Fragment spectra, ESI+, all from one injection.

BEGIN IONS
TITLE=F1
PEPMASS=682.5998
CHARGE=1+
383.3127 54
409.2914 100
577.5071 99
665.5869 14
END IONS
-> Tentative composition C41H80NO6+. Eluted at 24.7 min.

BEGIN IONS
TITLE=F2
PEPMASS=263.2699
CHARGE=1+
104.9924 4
132.1386 100 C7H18NO+
END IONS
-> Tentative composition C14H35N2O2+. Eluted at 24.7 min.

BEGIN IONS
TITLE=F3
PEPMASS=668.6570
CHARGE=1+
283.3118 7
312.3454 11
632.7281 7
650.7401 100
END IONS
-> Composition C42H86NO4+; not identified further. This scan alone may not settle the call. Much of the strong signal is not assigned to this ion. Eluted at 24.9 min.

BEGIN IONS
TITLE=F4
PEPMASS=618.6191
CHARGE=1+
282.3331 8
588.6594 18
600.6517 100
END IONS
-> Likely inorganic or metal-containing ion. Eluted at 24.9 min.

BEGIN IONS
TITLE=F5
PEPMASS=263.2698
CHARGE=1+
132.1386 100 C7H18NO+
END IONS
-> Tentative composition C14H35N2O2+. Eluted at 25.0 min.

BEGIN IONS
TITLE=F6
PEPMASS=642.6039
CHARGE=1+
103.0392 7 C4H7O3+
133.0863 42
177.1138 10
255.2331 25 C16H31O2+
256.2370 13
257.1762 9 C14H25O4+
283.2643 100 C18H35O2+
284.2675 98
285.2701 36
311.2952 24 C20H39O2+
312.2982 17
313.3002 7
624.4219 7
624.6133 7
END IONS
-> Tentative composition C39H80NO5+. Eluted at 25.1 min.

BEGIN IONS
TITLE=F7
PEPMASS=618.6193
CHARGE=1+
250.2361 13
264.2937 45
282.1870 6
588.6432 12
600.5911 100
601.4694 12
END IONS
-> Composition C41H80NO2+; not identified further. This scan alone may not settle the call. Much of the strong signal is not assigned to this ion. Eluted at 25.1 min.

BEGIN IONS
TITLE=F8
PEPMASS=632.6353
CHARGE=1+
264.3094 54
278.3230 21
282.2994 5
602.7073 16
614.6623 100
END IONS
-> Tentative composition C42H82NO2+. This scan alone may not settle the call. Much of the strong signal is not assigned to this ion. Eluted at 25.2 min.

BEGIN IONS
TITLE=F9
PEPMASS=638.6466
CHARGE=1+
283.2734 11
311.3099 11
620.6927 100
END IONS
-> Composition C41H84NO3+; not identified further. This scan alone may not settle the call. Much of the strong signal is not assigned to this ion. Eluted at 25.3 min.

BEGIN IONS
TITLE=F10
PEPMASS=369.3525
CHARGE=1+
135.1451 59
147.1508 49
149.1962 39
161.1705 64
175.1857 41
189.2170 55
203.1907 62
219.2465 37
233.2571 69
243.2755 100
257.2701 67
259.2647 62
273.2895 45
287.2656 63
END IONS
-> Tentative composition C27H45+. This scan alone may not settle the call. Much of the strong signal is not assigned to this ion. Eluted at 25.3 min.

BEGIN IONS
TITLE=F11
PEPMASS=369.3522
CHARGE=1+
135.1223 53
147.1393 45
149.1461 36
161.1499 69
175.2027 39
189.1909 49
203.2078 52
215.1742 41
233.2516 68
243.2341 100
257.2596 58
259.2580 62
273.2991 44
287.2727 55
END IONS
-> Tentative composition C27H45+. This scan alone may not settle the call. Much of the strong signal is not assigned to this ion. Eluted at 25.4 min.

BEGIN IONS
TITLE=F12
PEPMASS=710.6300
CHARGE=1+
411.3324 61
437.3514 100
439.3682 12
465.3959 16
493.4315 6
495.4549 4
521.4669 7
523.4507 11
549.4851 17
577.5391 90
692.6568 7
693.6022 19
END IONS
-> Composition C43H84NO6+; not identified further. This scan alone may not settle the call. Eluted at 25.4 min.

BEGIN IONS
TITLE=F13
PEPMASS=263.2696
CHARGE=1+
132.1387 100 C7H18NO+
END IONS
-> Tentative composition C14H35N2O2+. Eluted at 25.4 min.

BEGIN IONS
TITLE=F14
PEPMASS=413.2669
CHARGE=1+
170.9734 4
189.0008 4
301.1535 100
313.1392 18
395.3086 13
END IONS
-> Composition C24H38NaO4+; not identified further. Another ion of the same compound would help confirm this. Eluted at 25.5 min.

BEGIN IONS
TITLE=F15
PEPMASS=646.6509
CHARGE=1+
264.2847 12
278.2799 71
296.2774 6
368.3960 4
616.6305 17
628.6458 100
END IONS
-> Tentative composition C43H84NO2+. Eluted at 25.6 min.

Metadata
MS platform: LTQ Velos ETD
Method: LC-MS/MS lipidomics positive mode
Run type: pooled QC
Data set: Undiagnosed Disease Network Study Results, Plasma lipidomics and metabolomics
